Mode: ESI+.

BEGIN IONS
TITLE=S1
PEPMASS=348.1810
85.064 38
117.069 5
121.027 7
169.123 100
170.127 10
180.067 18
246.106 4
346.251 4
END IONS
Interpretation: C19H26NO5+; most likely C19H25NO5 as [M+H]+. No structure assigned. Eluted at 7.7 min.

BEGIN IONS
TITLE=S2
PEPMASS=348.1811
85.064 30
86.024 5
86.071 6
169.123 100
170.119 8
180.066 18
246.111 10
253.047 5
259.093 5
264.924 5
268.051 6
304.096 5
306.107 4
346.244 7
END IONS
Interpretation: Best ion formula, uncertain: C19H26NO5+. Eluted at 7.7 min.

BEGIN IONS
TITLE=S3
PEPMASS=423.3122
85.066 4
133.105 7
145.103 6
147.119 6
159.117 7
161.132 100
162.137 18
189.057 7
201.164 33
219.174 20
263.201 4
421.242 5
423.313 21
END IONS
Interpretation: Best ion formula, uncertain: C25H43O5+. Eluted at 7.9 min.

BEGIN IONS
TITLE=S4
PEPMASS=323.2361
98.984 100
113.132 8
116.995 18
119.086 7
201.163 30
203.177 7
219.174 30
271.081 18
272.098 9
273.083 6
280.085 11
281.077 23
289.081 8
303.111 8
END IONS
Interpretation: [M+H]+ of C16H35O4P; best candidate, uncertain: Bis(2-ethylhexyl) phosphate, CCCCC(CC)COP(=O)(O)OCC(CC)CCCC. A better scan would help confirm this. Eluted at 7.9 min.
Structure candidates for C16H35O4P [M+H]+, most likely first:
53% Bis(2-ethylhexyl) phosphate, CCCCC(CC)COP(=O)(O)OCC(CC)CCCC
47% something else

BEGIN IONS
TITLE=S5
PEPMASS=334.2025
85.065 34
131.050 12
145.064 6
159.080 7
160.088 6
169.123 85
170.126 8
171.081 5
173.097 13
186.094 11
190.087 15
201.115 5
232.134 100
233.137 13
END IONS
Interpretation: C19H28NO4+; most likely C19H27NO4 as [M+H]+. No structure assigned. Eluted at 7.9 min.

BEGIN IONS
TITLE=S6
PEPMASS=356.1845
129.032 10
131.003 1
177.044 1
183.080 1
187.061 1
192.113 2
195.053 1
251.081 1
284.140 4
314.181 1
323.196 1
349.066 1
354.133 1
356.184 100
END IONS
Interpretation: C19H27NNaO4+; most likely C19H27NO4 as [M+Na]+. No structure assigned. This ion alone may not settle the call. Eluted at 7.9 min.

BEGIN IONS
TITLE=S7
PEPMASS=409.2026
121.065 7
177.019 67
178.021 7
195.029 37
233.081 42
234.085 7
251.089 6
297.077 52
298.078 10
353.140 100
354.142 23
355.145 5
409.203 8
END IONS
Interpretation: Mass differences fit C4H8 to 353.140. Likely 6,8-Diprenylnaringenin, CC(C)=CCc1c(O)c(CC=C(C)C)c2c(c1O)C(=O)CC(c1ccc(O)cc1)O2 (C25H28O5, [M+H]+). Class: Flavonoids. Eluted at 7.9 min.
Structure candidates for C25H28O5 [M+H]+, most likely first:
71% 6,8-Diprenylnaringenin, CC(C)=CCc1c(O)c(CC=C(C)C)c2c(c1O)C(=O)CC(c1ccc(O)cc1)O2
6% CC(C)=CCc1c(O)c(CC=C(C)C)c2c(c1O)C(=O)C(c1ccc(O)cc1)CO2
23% something else

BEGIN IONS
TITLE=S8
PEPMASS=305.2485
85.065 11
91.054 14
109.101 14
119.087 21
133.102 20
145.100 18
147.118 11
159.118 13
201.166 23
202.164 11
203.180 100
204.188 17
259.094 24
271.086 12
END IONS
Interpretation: Best ion formula, uncertain: C20H33O2+. Eluted at 7.9 min.

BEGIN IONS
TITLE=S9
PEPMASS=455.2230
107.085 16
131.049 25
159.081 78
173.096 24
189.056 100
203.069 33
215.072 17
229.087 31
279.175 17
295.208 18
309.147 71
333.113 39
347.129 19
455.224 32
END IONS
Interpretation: Candidate ion formulas, none certain: C30H31O4+ (96% of fragment height). Eluted at 7.9 min.

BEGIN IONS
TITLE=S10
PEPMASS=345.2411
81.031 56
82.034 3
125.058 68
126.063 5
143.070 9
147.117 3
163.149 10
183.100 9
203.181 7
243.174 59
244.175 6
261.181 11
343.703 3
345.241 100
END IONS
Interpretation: C20H34NaO3+; most likely C20H34O3 as [M+Na]+. No structure assigned. Eluted at 7.9 min.
Structure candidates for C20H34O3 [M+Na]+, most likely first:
11% CC(C)CC(=O)OC1CC2(C)OC(C)(C)C1CC1C(C)CCC12
5% CC1=CCC2(C)CCC(O)(C(C)C)C2C(OC(=O)CC(C)C)C1
4% CCC(C)C(=O)OC(C)(C)C12CC3CC(C1)C(C(C)(C)O)(C3)C2
80% something else

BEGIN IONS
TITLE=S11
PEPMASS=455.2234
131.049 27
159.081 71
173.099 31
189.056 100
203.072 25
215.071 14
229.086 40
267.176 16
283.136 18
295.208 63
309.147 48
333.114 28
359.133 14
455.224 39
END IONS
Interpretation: Unassigned. Eluted at 7.9 min.

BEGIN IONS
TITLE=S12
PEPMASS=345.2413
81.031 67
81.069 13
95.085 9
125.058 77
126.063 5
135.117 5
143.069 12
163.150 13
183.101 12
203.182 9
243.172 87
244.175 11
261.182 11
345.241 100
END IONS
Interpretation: C20H34NaO3+; most likely C20H34O3 as [M+Na]+. No structure assigned. Eluted at 8.0 min.
Structure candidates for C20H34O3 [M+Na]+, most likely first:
11% CC(C)CC(=O)OC1CC2(C)OC(C)(C)C1CC1C(C)CCC12
5% CC1=CCC2(C)CCC(O)(C(C)C)C2C(OC(=O)CC(C)C)C1
4% CCC(C)C(=O)OC(C)(C)C12CC3CC(C1)C(C(C)(C)O)(C3)C2
80% something else

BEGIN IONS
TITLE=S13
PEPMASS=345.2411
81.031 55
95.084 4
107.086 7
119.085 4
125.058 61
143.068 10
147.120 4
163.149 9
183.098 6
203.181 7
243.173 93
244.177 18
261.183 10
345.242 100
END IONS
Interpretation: C20H34NaO3+; most likely C20H34O3 as [M+Na]+. No structure assigned. Eluted at 8.0 min.
Structure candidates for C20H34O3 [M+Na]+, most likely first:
11% CC(C)CC(=O)OC1CC2(C)OC(C)(C)C1CC1C(C)CCC12
5% CC1=CCC2(C)CCC(O)(C(C)C)C2C(OC(=O)CC(C)C)C1
4% CCC(C)C(=O)OC(C)(C)C12CC3CC(C1)C(C(C)(C)O)(C3)C2
80% something else

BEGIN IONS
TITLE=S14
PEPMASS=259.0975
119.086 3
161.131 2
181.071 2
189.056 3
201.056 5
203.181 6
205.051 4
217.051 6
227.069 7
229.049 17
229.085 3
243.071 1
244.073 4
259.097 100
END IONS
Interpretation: Mass differences fit C3H6 to 217.051. C15H15O4+; most likely C15H14O4 as [M+H]+. No structure assigned. Eluted at 8.0 min.
Structure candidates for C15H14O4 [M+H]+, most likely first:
24% Xanthoxyletin, COc1c2c(cc3oc(=O)ccc13)OC(C)(C)C=C2
7% 5-Methoxyseselin, COc1cc2c(c3oc(=O)ccc13)C=CC(C)(C)O2
69% something else

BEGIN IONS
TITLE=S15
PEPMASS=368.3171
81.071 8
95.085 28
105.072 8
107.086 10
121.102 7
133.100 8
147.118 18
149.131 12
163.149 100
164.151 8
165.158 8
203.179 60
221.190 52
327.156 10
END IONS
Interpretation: C22H42NO3+; most likely C22H38O3 as [M+NH4]+. No structure assigned. Eluted at 8.0 min.

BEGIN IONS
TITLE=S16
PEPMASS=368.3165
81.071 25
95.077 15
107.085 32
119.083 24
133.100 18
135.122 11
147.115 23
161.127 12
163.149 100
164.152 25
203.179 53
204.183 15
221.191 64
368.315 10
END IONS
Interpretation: Best ion formula, uncertain: C22H42NO3+. Eluted at 8.0 min.

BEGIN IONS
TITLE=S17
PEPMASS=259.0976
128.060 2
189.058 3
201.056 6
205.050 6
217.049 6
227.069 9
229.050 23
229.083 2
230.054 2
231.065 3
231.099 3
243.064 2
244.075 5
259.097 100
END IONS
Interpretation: C15H15O4+; most likely C15H14O4 as [M+H]+. No structure assigned. Eluted at 8.1 min.
Structure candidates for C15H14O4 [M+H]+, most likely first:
24% Xanthoxyletin, COc1c2c(cc3oc(=O)ccc13)OC(C)(C)C=C2
7% 5-Methoxyseselin, COc1cc2c(c3oc(=O)ccc13)C=CC(C)(C)O2
69% something else

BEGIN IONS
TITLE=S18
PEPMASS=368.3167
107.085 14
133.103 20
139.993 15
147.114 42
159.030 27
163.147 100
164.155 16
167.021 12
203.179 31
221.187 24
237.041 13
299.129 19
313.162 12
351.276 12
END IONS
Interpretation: Best ion formula, uncertain: C22H42NO3+. Some main peaks are unassigned, so the spectrum may be mixed. Eluted at 8.1 min.

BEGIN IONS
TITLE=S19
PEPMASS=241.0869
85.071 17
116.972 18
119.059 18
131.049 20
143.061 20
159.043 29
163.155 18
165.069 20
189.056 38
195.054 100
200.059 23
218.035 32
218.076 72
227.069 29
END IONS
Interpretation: Best ion formula, uncertain: C15H13O3+. A better scan would help confirm this. Some main peaks are unassigned, so the spectrum may be mixed. Eluted at 8.1 min.

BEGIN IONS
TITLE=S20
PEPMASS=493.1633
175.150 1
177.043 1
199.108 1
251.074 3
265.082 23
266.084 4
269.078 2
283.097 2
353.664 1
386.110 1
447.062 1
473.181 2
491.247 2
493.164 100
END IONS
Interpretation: C29H26NaO6+; most likely C29H26O6 as [M+Na]+. No structure assigned. A better scan would help confirm this. Eluted at 8.1 min.

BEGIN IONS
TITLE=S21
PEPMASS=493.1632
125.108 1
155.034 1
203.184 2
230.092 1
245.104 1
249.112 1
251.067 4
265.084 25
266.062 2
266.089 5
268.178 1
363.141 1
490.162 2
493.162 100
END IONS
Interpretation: C29H26NaO6+; most likely C29H26O6 as [M+Na]+. No structure assigned. A better scan would help confirm this. Eluted at 8.1 min.

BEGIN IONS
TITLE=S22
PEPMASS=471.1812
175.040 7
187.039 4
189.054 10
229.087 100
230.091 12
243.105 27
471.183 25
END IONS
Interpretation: Best ion formula, uncertain: C29H27O6+. This ion alone may not settle the call. Eluted at 8.1 min.

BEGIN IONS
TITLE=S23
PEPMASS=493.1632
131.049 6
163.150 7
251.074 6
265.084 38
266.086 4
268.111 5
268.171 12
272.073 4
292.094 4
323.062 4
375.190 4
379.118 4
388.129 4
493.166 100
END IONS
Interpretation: C29H26NaO6+; most likely C29H26O6 as [M+Na]+. No structure assigned. A better scan would help confirm this. Eluted at 8.1 min.

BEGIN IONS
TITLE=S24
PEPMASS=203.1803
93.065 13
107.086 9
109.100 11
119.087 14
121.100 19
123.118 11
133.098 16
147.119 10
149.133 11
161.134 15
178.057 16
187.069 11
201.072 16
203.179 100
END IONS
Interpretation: Mass differences fit C3H6 to 161.134, C4H8 to 147.119. Best ion formula, uncertain: C15H23+. Eluted at 8.2 min.

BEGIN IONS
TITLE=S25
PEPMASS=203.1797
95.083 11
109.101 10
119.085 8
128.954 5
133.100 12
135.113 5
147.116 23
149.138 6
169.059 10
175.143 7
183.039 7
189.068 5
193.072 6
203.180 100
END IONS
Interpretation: Ion formula C15H23+; adduct and structure open. Eluted at 8.2 min.

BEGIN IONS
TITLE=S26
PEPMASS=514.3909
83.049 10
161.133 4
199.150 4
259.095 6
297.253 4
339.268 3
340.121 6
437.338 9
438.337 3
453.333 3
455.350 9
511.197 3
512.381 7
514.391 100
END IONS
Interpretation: Best ion formula, uncertain: C32H52NO4+. A better scan would help confirm this. Eluted at 8.2 min.

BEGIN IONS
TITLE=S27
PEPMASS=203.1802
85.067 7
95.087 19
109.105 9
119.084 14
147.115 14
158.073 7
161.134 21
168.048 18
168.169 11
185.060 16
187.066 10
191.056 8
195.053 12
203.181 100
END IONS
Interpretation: Mass differences fit C3H6 to 161.134. Best ion formula, uncertain: C15H23+. Eluted at 8.2 min.

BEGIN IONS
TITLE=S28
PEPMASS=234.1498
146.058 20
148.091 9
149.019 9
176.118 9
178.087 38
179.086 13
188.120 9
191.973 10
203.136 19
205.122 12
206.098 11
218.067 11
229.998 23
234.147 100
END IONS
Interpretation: Mass differences fit C4H8 to 178.087. Best ion formula, uncertain: C14H20NO2+. Eluted at 8.2 min.

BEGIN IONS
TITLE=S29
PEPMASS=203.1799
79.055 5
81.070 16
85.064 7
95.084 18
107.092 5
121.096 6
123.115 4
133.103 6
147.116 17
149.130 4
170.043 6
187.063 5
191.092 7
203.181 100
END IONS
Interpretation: Best ion formula, uncertain: C15H23+. Eluted at 8.2 min.

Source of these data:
Species: Citrus sinensis
Acquired on: maXis 4G
Preparation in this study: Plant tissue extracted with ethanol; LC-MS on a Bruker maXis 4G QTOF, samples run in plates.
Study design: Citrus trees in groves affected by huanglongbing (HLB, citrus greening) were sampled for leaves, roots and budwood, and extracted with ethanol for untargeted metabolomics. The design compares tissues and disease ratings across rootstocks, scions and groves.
Sample metadata: genotype: rootstock: Sour Orange; strain: Parson Brown; material: Roots; hlb disease rating: 4.5; health: Sick
Title: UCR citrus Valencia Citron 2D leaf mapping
